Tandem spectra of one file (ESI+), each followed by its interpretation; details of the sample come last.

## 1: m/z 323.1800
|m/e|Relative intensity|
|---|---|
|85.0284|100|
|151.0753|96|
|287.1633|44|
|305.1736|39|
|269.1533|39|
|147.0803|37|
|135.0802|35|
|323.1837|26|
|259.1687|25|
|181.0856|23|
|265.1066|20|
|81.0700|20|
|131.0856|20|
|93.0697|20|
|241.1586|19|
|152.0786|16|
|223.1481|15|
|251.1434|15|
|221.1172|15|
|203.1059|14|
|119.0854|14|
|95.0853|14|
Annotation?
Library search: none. Formula: undetermined. By mass alone: 131.0856 C10H11+, 119.0854 C9H11+, 95.0853 C7H11+, 93.0697 C7H9+, 85.0284 C4H5O2+, 81.0700 C6H9+. Retention time: 220 s.

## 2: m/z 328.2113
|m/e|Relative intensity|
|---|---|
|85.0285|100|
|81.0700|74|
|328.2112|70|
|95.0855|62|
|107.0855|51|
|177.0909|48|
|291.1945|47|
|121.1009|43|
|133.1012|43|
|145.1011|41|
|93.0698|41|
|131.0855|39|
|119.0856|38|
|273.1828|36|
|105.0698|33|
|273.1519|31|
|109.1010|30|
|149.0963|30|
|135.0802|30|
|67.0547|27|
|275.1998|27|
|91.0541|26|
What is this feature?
Best ion formula, uncertain: C17H30NO5+. Retention time: 233 s.
Fragment ions: 67.0547 = C5H7+ | 81.0700 = C6H9+ | 85.0285 = C4H5O2+ | 91.0541 = C7H7+ | 93.0698 = C7H9+ | 95.0855 = C7H11+ | 105.0698 = C8H9+ | 107.0855 = C8H11+ | 109.1010 = C8H13+ | 119.0856 = C9H11+ | 121.1009 = C9H13+ | 131.0855 = C10H11+ | 133.1012 = C10H13+ | 135.0802 = C9H11O+ | 145.1011 = C11H13+ | 149.0963 = C10H13O+ | 177.0909 = C11H13O2+ | 328.2112 = C17H30NO5+ precursor

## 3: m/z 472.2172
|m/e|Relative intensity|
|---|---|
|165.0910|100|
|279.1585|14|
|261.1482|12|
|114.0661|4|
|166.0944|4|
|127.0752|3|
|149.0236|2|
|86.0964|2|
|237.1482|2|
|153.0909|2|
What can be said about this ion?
[M+NH4]+ of C22H30O10; probably alpha-CEHC glucuronide, Cc1c(C)c2c(c(C)c1OC1OC(C(=O)O)C(O)C(O)C1O)CCC(C)(CCC(=O)O)O2 or a near isomer. Retention time: 232 s.
Candidates for C22H30O10 [M+NH4]+, with the chance of each: alpha-CEHC glucuronide, Cc1c(C)c2c(c(C)c1OC1OC(C(=O)O)C(O)C(O)C1O)CCC(C)(CCC(=O)O)O2: 0.36 | not listed: 0.64
Fragment ions: 165.0910 = C10H13O2+ | 261.1482 = C16H21O3+ | 279.1585 = C16H23O4+

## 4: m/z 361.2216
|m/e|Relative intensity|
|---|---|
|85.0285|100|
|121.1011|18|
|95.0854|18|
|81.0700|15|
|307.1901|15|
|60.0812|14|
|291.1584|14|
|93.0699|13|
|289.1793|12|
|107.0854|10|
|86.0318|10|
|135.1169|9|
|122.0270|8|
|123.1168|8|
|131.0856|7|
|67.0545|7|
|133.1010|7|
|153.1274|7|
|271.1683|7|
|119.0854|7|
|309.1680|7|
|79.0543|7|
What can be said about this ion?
C18H33O7+; most likely C18H32O7 as [M+H]+. No structure assigned. Retention time: 231 s.
Fragment ions: 67.0545 = C5H7+ | 79.0543 = C6H7+ | 81.0700 = C6H9+ | 85.0285 = C4H5O2+ | 93.0699 = C7H9+ | 95.0854 = C7H11+ | 107.0854 = C8H11+ | 119.0854 = C9H11+ | 121.1011 = C9H13+ | 123.1168 = C9H15+ | 131.0856 = C10H11+ | 133.1010 = C10H13+ | 135.1169 = C10H15+ | 153.1274 = C10H17O+ | 271.1683 = C18H23O2+ | 289.1793 = C18H25O3+ | 291.1584 = C17H23O4+ | 307.1901 = C18H27O4+ | 309.1680 = C17H25O5+

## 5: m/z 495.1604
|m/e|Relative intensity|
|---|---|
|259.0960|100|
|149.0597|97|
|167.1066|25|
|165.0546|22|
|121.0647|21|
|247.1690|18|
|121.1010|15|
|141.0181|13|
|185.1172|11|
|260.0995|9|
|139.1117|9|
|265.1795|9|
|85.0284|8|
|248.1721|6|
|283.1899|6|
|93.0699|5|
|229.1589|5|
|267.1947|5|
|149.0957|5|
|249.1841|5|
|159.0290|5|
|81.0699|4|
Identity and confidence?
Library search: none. Ranked ion formulas (unconfirmed): C22H27N2O11+ (score 0.43, explains 100%). By mass alone: 121.1010 C9H13+, 93.0699 C7H9+, 85.0284 C4H5O2+. Retention time: 219 s.

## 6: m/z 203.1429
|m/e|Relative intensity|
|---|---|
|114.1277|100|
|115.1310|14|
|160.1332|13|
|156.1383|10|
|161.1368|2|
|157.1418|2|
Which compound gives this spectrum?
Composition C14H19O+; not identified further. Possibly formed in the source. Much of the strong signal is not assigned to this ion. Retention time: 227 s.

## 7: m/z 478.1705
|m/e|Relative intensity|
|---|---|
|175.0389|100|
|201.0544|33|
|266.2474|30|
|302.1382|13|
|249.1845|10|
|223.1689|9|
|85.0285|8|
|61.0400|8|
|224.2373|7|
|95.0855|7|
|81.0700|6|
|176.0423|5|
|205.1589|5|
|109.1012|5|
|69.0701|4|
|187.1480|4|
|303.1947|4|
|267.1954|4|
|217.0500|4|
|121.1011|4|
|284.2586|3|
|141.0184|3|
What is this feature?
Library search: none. Formula: undetermined. Losses from the precursor: C6H8O6 to 302.1382. By mass alone: 95.0855 C7H11+, 85.0285 C4H5O2+, 81.0700 C6H9+. Retention time: 224 s.

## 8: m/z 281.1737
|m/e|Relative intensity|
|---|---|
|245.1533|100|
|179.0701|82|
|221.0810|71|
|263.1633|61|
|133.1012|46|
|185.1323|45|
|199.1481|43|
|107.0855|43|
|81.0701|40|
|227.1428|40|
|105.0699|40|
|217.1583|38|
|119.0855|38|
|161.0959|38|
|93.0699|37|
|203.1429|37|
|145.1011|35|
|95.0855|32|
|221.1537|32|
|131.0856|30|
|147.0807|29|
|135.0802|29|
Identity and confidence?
C16H25O4+; most likely C16H24O4 as [M+H]+. No structure assigned. Retention time: 215 s.
Candidates for C16H24O4 [M+H]+, with the chance of each: CC1CCCC=CC2CC(O)CC2C(O)C=CC(=O)O1: 0.26 | CC1CCC2C(C)C(=O)OC3CC4(C)CCC1C32OO4: 0.08 | CC1CCC2C(C)C(=O)CC3OC4(C)CCC1C32OO4: 0.05 | CC1CCC2C(C)C(=O)CC3OC4(C)OC32C1CC4O: 0.04 | not listed: 0.57
Fragment ions: 81.0701 = C6H9+ | 93.0699 = C7H9+ | 95.0855 = C7H11+ | 105.0699 = C8H9+ | 107.0855 = C8H11+ | 119.0855 = C9H11+ | 131.0856 = C10H11+ | 133.1012 = C10H13+ | 135.0802 = C9H11O+ | 145.1011 = C11H13+ | 147.0807 = C10H11O+ | 161.0959 = C11H13O+ | 179.0701 = C10H11O3+ | 185.1323 = C14H17+ | 199.1481 = C15H19+ | 203.1429 = C14H19O+ | 217.1583 = C15H21O+ | 221.1537 = C14H21O2+ | 227.1428 = C16H19O+ | 245.1533 = C16H21O2+ | 263.1633 = C16H23O3+

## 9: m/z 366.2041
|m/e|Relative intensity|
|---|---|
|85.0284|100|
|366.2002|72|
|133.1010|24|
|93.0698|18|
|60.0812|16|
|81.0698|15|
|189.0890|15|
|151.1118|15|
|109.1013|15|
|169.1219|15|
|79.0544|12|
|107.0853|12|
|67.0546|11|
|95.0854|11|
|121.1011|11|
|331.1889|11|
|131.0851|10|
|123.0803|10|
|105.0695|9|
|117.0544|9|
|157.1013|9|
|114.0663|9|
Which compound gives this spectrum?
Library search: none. Formula: undetermined. By mass alone: 157.1013 C12H13+, 151.1118 C10H15O+, 133.1010 C10H13+, 131.0851 C10H11+, 121.1011 C9H13+, 117.0544 C5H9O3+, 109.1013 C8H13+, 107.0853 C8H11+, 105.0695 C8H9+, 95.0854 C7H11+, 93.0698 C7H9+, 85.0284 C4H5O2+, 81.0698 C6H9+, 79.0544 C6H7+, 67.0546 C5H7+, 60.0812 C3H10N+. Commonly read as 85.0284 (the acylcarnitine marker), though other structures fit. Retention time: 220 s.

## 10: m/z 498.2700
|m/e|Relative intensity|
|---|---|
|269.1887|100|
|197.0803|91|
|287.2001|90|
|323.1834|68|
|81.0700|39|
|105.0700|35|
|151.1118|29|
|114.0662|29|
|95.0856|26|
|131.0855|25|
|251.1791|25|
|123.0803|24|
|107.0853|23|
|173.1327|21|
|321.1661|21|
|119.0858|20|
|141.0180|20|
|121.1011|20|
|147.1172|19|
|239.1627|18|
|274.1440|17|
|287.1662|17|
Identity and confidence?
C25H40NO9+; most likely C25H36O9 as [M+NH4]+. No structure assigned. Retention time: 229 s.
Fragment ions: 81.0700 = C6H9+ | 95.0856 = C7H11+ | 105.0700 = C8H9+ | 107.0853 = C8H11+ | 119.0858 = C9H11+ | 121.1011 = C9H13+ | 123.0803 = C8H11O+ | 131.0855 = C10H11+ | 141.0180 = C6H5O4+ | 147.1172 = C11H15+ | 151.1118 = C10H15O+ | 173.1327 = C13H17+ | 197.0803 = C10H13O4+ | 251.1791 = C19H23+ | 269.1887 = C19H25O+ | 274.1440 = C16H20NO3+ | 287.2001 = C19H27O2+

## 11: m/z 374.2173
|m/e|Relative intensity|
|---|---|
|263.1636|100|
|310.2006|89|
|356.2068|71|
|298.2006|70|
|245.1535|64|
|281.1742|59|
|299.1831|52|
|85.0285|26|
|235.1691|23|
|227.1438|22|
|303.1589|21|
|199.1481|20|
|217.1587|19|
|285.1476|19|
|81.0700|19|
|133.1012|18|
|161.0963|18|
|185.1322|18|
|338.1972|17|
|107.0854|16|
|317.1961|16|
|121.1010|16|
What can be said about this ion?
Best ion formula, uncertain: C18H32NO7+. This scan alone may not settle the call. Retention time: 228 s.
Fragment ions: 81.0700 = C6H9+ | 85.0285 = C4H5O2+ | 107.0854 = C8H11+ | 121.1010 = C9H13+ | 133.1012 = C10H13+ | 161.0963 = C11H13O+ | 185.1322 = C14H17+ | 199.1481 = C15H19+ | 217.1587 = C15H21O+ | 227.1438 = C16H19O+ | 235.1691 = C15H23O2+ | 245.1535 = C16H21O2+ | 263.1636 = C16H23O3+ | 281.1742 = C16H25O4+ | 285.1476 = C18H21O3+ | 298.2006 = C16H28NO4+ | 303.1589 = C18H23O4+ | 310.2006 = C17H28NO4+ | 317.1961 = C16H29O6+ | 338.1972 = C18H28NO5+ | 356.2068 = C18H30NO6+

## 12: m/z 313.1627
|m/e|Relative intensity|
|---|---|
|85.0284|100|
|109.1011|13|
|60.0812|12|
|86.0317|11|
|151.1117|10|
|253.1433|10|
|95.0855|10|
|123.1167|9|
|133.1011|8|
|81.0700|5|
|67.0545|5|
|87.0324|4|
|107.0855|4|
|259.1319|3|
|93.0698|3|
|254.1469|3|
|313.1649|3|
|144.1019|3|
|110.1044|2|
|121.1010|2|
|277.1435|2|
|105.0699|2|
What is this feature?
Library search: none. Formula: undetermined. By mass alone: 133.1011 C10H13+, 123.1167 C9H15+, 109.1011 C8H13+, 95.0855 C7H11+, 85.0284 C4H5O2+, 81.0700 C6H9+, 67.0545 C5H7+, 60.0812 C3H10N+. Commonly read as 85.0284 (the acylcarnitine marker), though other structures fit. Retention time: 228 s.

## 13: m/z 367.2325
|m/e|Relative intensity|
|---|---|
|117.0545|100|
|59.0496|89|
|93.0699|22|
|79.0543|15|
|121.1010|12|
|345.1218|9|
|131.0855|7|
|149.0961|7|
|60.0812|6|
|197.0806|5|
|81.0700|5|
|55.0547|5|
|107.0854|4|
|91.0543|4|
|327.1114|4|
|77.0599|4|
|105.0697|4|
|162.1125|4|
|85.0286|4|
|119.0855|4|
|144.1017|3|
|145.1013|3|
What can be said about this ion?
Best ion formula, uncertain: C17H35O8+. Retention time: 217 s.
Fragment ions: 55.0547 = C4H7+ | 59.0496 = C3H7O+ | 77.0599 = C3H9O2+ | 79.0543 = C6H7+ | 81.0700 = C6H9+ | 91.0543 = C7H7+ | 93.0699 = C7H9+ | 105.0697 = C8H9+ | 107.0854 = C8H11+ | 117.0545 = C5H9O3+ | 121.1010 = C9H13+ | 131.0855 = C10H11+ | 149.0961 = C10H13O+ | 197.0806 = C10H13O4+

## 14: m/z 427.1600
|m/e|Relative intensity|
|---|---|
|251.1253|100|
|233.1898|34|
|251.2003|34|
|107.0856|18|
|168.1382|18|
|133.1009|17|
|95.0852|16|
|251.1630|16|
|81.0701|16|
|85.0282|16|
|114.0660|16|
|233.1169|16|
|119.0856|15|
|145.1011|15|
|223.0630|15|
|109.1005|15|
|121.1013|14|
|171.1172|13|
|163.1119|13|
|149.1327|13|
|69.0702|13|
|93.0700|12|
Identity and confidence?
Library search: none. Formula: undetermined. By mass alone: 171.1172 C13H15+, 163.1119 C11H15O+, 149.1327 C11H17+, 145.1011 C11H13+, 133.1009 C10H13+, 121.1013 C9H13+, 119.0856 C9H11+, 114.0660 C4H8N3O+, 109.1005 C8H13+, 107.0856 C8H11+, 95.0852 C7H11+, 93.0700 C7H9+, 85.0282 C4H5O2+, 81.0701 C6H9+, 69.0702 C5H9+. Retention time: 221 s.

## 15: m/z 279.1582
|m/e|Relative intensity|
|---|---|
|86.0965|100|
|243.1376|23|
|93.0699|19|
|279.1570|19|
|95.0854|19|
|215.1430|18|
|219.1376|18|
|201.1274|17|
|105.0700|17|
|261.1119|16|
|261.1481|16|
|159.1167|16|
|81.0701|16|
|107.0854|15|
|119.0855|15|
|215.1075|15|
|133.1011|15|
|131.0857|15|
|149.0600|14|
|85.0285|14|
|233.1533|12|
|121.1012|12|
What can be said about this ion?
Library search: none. Formula: undetermined. Losses from the precursor: H2O to 261.1481, 2 H2O to 243.1376, C2H4O2 to 219.1376, CH2O2 + H2O to 215.1430. By mass alone: 159.1167 C12H15+, 133.1011 C10H13+, 131.0857 C10H11+, 121.1012 C9H13+, 119.0855 C9H11+, 107.0854 C8H11+, 105.0700 C8H9+, 95.0854 C7H11+, 93.0699 C7H9+, 86.0965 C5H12N+, 85.0285 C4H5O2+, 81.0701 C6H9+. Commonly read as 86.0965 (leucine or isoleucine immonium), though other structures fit. Retention time: 226 s.

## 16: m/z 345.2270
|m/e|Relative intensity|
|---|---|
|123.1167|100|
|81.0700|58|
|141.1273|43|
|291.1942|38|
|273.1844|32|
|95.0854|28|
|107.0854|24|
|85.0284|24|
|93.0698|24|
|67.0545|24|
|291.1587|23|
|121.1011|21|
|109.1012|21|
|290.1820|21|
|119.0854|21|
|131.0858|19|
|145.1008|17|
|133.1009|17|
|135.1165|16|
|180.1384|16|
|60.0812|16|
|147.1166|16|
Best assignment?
C18H33O6+; most likely C18H32O6 as [M+H]+. No structure assigned. Retention time: 233 s.
Fragment ions: 67.0545 = C5H7+ | 81.0700 = C6H9+ | 85.0284 = C4H5O2+ | 93.0698 = C7H9+ | 95.0854 = C7H11+ | 107.0854 = C8H11+ | 109.1012 = C8H13+ | 119.0854 = C9H11+ | 121.1011 = C9H13+ | 123.1167 = C9H15+ | 131.0858 = C10H11+ | 133.1009 = C10H13+ | 135.1165 = C10H15+ | 141.1273 = C9H17O+ | 145.1008 = C11H13+ | 147.1166 = C11H15+ | 273.1844 = C18H25O2+ | 291.1942 = C18H27O3+

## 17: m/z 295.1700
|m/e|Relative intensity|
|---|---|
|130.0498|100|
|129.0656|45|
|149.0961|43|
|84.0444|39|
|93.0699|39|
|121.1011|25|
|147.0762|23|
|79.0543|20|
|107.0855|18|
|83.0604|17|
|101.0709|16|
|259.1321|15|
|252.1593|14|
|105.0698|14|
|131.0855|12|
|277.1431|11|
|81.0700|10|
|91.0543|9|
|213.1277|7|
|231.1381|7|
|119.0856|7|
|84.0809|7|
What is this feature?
Best ion formula, uncertain: C20H23O2+. This spectrum alone may not be enough to confirm it. Much of the strong signal is not assigned to this ion. Retention time: 220 s.

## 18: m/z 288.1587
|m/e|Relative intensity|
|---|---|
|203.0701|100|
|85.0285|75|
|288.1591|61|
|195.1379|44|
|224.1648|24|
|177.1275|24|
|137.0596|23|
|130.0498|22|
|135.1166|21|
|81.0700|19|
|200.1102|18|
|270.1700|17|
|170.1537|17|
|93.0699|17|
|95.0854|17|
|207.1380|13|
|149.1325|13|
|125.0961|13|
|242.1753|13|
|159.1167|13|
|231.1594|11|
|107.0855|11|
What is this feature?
Tentatively Feruperin, COc1cc(C=CC=CC(=O)N2CCCCC2)ccc1O (C17H21NO3, [M+H]+). This scan alone may not settle the call. Retention time: 234 s.
Candidates for C17H21NO3 [M+H]+, with the chance of each: Feruperin, COc1cc(C=CC=CC(=O)N2CCCCC2)ccc1O: 0.54 | not listed: 0.46
Fragment ions: 81.0700 = C6H9+ | 85.0285 = C4H5O2+ | 93.0699 = C7H9+ | 95.0854 = C7H11+ | 107.0855 = C8H11+ | 125.0961 = C8H13O+ | 130.0498 = C5H8NO3+ | 135.1166 = C10H15+ | 137.0596 = C8H9O2+ | 149.1325 = C11H17+ | 159.1167 = C12H15+ | 177.1275 = C12H17O+ | 195.1379 = C12H19O2+ | 203.0701 = C12H11O3+ | 207.1380 = C13H19O2+ | 288.1591 = C17H22NO3+ precursor

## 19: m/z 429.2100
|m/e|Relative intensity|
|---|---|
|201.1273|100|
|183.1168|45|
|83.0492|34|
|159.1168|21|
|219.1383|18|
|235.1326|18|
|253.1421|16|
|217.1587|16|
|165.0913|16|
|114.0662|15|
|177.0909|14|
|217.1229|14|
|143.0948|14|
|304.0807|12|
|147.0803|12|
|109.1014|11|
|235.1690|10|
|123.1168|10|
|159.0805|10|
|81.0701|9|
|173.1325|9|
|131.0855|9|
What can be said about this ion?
C21H33O9+; most likely C21H32O9 as [M+H]+. No structure assigned. Retention time: 215 s.
Fragment ions: 81.0701 = C6H9+ | 83.0492 = C5H7O+ | 109.1014 = C8H13+ | 123.1168 = C9H15+ | 131.0855 = C10H11+ | 147.0803 = C10H11O+ | 159.0805 = C11H11O+ | 159.1168 = C12H15+ | 165.0913 = C10H13O2+ | 173.1325 = C13H17+ | 177.0909 = C11H13O2+ | 183.1168 = C14H15+ | 201.1273 = C14H17O+ | 217.1229 = C14H17O2+ | 217.1587 = C15H21O+ | 219.1383 = C14H19O2+ | 235.1326 = C14H19O3+ | 235.1690 = C15H23O2+ | 253.1421 = C14H21O4+

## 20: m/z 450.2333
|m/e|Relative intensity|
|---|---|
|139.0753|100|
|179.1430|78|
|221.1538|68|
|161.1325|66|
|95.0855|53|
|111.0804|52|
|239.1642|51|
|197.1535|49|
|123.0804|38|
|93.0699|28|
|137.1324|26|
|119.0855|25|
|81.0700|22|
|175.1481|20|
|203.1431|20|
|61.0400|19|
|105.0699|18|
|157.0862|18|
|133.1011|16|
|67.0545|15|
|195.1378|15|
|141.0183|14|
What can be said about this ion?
C20H36NO10+; most likely C20H32O10 as [M+NH4]+. No structure assigned. Retention time: 234 s.
Fragment ions: 67.0545 = C5H7+ | 81.0700 = C6H9+ | 93.0699 = C7H9+ | 95.0855 = C7H11+ | 105.0699 = C8H9+ | 111.0804 = C7H11O+ | 119.0855 = C9H11+ | 123.0804 = C8H11O+ | 133.1011 = C10H13+ | 137.1324 = C10H17+ | 139.0753 = C8H11O2+ | 141.0183 = C6H5O4+ | 157.0862 = C8H13O3+ | 161.1325 = C12H17+ | 175.1481 = C13H19+ | 179.1430 = C12H19O+ | 195.1378 = C12H19O2+ | 197.1535 = C12H21O2+ | 203.1431 = C14H19O+ | 221.1538 = C14H21O2+ | 239.1642 = C14H23O3+

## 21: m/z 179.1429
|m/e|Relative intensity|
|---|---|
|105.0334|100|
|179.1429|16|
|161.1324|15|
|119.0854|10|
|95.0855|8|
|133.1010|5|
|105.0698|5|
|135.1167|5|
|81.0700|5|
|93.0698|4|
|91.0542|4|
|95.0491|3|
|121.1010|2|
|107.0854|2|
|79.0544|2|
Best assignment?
Composition C12H19O+; not identified further. Much of the strong signal is not assigned to this ion. Retention time: 218 s.

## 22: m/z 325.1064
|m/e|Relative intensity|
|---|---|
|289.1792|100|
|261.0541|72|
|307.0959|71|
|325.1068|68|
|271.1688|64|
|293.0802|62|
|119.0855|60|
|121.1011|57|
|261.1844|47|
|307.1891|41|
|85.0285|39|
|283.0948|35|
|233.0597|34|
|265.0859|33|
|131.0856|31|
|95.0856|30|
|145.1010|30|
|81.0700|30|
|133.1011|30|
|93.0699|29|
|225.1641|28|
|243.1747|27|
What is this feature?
Best ion formula, uncertain: C19H17O5+. Retention time: 234 s.
Fragment ions: 81.0700 = C6H9+ | 85.0285 = C4H5O2+ | 93.0699 = C7H9+ | 95.0856 = C7H11+ | 119.0855 = C9H11+ | 131.0856 = C10H11+ | 145.1010 = C11H13+ | 233.0597 = C16H9O2+ | 261.0541 = C17H9O3+ | 265.0859 = C17H13O3+ | 293.0802 = C18H13O4+ | 307.0959 = C19H15O4+ | 325.1068 = C19H17O5+ precursor

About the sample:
Organism: Homo sapiens
Acquired on: Q Exactive
Preparation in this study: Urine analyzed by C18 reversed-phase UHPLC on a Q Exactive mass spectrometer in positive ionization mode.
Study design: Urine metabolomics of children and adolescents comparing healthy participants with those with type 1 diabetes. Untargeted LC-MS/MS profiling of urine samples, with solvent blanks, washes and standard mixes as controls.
This injection: clinical group: type 1 diabetes; method: C18 RP-UHPLC positive mode, Q Exactive; material: urine
Study: SEED Grants - - Urine
Keywords: GNPS, Urine, SEED Grants, Metabolomics
